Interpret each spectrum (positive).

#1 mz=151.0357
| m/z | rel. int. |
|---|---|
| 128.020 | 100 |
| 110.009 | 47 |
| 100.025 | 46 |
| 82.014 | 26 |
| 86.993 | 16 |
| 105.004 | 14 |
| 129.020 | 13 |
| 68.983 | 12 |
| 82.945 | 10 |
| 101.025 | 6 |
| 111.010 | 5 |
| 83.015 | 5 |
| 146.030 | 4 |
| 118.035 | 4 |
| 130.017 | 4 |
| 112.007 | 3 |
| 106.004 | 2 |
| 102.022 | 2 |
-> Reads as magnesium adduct ion (MgC5H7N2O2+). (p = 0.79). Eluted at 0.3 min.

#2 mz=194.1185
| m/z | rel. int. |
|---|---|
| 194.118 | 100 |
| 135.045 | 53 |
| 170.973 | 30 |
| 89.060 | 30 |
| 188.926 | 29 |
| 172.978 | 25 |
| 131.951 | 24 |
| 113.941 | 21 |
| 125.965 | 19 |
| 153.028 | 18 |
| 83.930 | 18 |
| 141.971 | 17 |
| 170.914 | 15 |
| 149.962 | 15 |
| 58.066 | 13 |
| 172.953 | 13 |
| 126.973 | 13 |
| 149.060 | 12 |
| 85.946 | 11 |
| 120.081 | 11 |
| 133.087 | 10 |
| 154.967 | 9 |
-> Tentative composition C11H16NO2+. Some main peaks are unassigned, so the spectrum may be mixed. Eluted at 0.0 min.

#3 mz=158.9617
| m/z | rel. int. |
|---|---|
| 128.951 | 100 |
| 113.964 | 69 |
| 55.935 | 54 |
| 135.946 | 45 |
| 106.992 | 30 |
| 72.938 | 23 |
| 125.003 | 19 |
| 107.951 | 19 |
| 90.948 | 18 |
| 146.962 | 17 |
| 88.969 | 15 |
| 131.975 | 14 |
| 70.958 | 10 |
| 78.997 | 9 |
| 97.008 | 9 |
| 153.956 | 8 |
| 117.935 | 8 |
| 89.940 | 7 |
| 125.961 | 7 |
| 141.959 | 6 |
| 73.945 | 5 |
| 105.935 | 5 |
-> Reads as inorganic or metal-containing ion. (p = 0.80). Eluted at 0.1 min.

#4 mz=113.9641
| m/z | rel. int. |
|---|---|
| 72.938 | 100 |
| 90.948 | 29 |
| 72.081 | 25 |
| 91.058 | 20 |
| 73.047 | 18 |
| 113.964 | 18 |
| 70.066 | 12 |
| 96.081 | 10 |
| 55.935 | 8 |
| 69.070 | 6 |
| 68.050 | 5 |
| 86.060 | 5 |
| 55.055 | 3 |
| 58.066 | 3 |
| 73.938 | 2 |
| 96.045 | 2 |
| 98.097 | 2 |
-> Reads as iron adduct ion (FeC2H4NO+). (p = 0.97). Eluted at 0.1 min.

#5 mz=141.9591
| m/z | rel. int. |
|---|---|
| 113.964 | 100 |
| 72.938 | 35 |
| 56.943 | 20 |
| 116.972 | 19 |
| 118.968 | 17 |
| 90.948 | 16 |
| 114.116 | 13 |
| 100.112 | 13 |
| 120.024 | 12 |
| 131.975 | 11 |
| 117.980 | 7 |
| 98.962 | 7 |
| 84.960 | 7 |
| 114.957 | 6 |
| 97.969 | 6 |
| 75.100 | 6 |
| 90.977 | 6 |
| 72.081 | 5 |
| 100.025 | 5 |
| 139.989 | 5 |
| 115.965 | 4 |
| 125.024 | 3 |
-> Reads as inorganic or metal-containing ion. (p = 0.80). Eluted at 0.2 min.

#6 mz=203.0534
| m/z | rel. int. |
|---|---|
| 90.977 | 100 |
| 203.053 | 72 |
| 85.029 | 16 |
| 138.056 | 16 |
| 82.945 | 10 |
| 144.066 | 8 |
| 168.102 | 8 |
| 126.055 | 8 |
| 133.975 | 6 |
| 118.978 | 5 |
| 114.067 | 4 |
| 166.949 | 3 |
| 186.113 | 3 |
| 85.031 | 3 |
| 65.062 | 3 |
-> Tentative composition C6H12NaO6+. A better scan would help confirm this. Some main peaks are unassigned, so the spectrum may be mixed. Eluted at 0.3 min.

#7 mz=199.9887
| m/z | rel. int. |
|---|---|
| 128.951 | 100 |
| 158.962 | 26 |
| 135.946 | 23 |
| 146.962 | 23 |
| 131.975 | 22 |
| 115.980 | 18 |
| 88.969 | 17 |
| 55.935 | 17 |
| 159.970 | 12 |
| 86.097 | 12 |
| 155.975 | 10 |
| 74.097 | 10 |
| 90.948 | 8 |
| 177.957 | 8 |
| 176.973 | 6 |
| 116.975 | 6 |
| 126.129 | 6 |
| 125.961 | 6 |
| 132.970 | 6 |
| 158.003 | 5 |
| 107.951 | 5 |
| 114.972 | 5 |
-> Reads as inorganic or metal-containing ion. (p = 0.80). Eluted at 0.1 min.

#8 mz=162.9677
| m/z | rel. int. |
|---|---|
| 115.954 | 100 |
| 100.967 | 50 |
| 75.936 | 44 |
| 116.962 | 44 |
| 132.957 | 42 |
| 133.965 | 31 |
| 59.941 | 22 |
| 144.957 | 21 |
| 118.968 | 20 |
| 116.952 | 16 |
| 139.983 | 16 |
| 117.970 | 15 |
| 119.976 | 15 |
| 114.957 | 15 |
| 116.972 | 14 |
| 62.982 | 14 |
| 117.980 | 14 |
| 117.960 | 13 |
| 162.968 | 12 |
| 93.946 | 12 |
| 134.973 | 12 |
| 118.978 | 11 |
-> Reads as inorganic or metal-containing ion. (p = 0.80). Eluted at 0.2 min.

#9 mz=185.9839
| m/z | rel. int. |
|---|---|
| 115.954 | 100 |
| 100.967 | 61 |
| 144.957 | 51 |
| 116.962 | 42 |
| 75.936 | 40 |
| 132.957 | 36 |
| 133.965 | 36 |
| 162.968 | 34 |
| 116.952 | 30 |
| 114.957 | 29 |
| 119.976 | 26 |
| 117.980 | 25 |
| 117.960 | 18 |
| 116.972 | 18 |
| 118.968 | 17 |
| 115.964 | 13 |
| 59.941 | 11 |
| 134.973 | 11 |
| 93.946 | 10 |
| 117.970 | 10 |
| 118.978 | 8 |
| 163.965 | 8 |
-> Reads as inorganic or metal-containing ion. (p = 0.80). Eluted at 0.2 min.

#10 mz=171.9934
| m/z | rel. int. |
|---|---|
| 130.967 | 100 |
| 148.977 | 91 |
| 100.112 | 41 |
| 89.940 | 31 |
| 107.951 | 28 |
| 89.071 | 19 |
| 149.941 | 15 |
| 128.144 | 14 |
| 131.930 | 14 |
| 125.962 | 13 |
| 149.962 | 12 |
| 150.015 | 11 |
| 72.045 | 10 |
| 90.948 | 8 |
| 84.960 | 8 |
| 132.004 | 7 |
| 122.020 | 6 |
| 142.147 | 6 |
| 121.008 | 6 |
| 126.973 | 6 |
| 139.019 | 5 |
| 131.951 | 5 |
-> Reads as inorganic or metal-containing ion. (p = 0.80). Eluted at 0.1 min.

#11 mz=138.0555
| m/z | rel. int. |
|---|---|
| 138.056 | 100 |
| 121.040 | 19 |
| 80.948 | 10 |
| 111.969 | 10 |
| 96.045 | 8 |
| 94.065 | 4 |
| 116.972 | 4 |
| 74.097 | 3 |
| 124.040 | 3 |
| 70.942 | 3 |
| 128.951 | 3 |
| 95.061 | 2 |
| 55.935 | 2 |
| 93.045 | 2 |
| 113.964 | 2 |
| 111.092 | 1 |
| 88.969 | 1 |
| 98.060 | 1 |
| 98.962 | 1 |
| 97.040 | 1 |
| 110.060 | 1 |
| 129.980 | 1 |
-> Tentative composition C7H8NO2+. Eluted at 0.3 min.

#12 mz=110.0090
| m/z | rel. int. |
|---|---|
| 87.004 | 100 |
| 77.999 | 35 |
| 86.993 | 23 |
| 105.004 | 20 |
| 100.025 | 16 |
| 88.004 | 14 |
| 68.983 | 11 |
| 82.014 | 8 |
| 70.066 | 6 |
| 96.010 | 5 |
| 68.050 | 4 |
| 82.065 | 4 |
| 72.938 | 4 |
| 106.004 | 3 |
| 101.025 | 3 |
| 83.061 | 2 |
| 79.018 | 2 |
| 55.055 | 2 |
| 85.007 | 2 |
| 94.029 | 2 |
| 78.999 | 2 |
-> Reads as magnesium adduct ion (MgC3H4NO2+). (p = 0.94). Eluted at 0.1 min.

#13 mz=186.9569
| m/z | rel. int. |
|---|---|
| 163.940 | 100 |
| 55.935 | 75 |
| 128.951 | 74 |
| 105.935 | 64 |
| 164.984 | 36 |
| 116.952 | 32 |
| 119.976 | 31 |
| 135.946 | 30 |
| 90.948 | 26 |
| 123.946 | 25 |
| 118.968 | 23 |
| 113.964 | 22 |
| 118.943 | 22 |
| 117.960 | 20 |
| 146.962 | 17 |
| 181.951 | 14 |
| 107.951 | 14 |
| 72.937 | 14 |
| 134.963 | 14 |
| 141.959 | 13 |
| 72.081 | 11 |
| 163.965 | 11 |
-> Reads as inorganic or metal-containing ion. (p = 0.80). Eluted at 0.1 min.

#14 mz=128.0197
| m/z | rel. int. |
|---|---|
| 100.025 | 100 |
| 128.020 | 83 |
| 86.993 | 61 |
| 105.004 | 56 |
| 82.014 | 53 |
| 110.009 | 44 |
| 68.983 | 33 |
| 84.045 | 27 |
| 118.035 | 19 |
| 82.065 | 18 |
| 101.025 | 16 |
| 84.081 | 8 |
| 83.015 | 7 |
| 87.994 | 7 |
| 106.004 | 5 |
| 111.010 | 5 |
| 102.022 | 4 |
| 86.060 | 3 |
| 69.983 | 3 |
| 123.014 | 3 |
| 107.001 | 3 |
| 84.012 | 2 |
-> Reads as magnesium adduct ion (MgC3H6NO3+). (p = 0.73). Eluted at 0.2 min.

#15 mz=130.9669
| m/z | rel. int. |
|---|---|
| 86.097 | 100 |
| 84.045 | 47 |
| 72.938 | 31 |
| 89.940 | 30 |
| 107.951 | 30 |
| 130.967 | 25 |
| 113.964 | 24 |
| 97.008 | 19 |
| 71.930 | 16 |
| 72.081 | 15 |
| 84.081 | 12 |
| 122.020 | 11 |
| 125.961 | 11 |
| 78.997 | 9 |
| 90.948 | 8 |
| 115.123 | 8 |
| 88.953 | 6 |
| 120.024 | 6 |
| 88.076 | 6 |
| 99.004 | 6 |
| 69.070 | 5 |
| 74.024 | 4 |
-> Reads as iron adduct ion (FeC2H5NO2+). (p = 0.97). Eluted at 0.1 min.

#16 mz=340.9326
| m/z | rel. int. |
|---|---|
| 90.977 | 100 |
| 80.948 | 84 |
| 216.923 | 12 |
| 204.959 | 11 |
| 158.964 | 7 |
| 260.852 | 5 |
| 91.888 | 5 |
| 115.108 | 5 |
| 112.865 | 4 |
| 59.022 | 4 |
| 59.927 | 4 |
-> Reads as inorganic or metal-containing ion. (p = 0.80). Eluted at 0.3 min.

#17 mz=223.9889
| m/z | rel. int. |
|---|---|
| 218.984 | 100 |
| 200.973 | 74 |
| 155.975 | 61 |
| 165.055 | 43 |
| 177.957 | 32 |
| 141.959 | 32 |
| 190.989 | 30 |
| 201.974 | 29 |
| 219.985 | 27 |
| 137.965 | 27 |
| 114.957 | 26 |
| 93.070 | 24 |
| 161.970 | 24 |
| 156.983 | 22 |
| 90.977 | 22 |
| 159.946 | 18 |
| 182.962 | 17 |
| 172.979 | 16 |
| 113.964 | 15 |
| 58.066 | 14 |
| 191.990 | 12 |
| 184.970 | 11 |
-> Reads as inorganic or metal-containing ion. (p = 0.65). Eluted at 0.2 min.

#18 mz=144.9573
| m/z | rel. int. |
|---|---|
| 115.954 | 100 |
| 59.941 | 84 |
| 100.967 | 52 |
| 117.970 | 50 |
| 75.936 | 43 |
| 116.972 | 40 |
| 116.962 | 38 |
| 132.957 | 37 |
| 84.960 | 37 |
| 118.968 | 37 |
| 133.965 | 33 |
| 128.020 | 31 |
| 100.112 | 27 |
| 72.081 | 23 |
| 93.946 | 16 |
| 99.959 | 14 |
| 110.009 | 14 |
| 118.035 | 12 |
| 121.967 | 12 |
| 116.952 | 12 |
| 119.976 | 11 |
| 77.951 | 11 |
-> Reads as inorganic or metal-containing ion. (p = 0.80). Eluted at 0.2 min.

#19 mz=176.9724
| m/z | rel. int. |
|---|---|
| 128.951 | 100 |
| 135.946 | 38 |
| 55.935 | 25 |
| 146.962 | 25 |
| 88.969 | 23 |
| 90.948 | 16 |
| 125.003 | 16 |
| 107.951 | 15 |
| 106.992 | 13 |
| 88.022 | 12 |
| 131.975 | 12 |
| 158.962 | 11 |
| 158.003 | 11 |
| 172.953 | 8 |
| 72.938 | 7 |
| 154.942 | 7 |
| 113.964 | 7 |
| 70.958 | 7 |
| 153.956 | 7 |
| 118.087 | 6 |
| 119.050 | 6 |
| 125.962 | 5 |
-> Reads as inorganic or metal-containing ion. (p = 0.80). Eluted at 0.1 min.

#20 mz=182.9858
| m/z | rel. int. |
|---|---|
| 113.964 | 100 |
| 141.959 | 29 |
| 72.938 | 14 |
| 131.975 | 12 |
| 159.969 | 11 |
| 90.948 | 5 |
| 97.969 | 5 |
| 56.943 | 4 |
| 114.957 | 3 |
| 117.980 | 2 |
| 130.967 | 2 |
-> Reads as inorganic or metal-containing ion. (p = 0.80). Eluted at 0.3 min.

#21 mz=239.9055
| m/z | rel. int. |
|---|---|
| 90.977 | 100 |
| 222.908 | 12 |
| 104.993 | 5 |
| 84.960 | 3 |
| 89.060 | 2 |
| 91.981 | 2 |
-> Reads as inorganic or metal-containing ion. (p = 0.80). Eluted at 0.2 min.

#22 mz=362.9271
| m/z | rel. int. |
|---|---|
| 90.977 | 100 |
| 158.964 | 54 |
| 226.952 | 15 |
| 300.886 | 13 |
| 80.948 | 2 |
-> Reads as salt cluster ion (C5H5O10Na6+). (p = 0.94). Eluted at 0.3 min.

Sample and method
Mass spectrometer: Q Exactive
Method: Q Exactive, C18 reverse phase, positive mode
Run type: pooled QC
Project: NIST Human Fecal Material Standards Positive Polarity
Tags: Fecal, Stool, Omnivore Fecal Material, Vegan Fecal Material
